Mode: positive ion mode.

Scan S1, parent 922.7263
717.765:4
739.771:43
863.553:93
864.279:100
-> Best ion formula, uncertain: C52H102NNaO8P+. This ion alone may not settle the call. Some main peaks are unassigned, so the spectrum may be mixed. Retention 25.9 min.

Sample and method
Sample origin: Homo sapiens
MS platform: LTQ Orbitrap Velos
Strain: HEK293T
Material: cells
Time: 48 h
Treatment: viral protein orf7b plasmid
Title: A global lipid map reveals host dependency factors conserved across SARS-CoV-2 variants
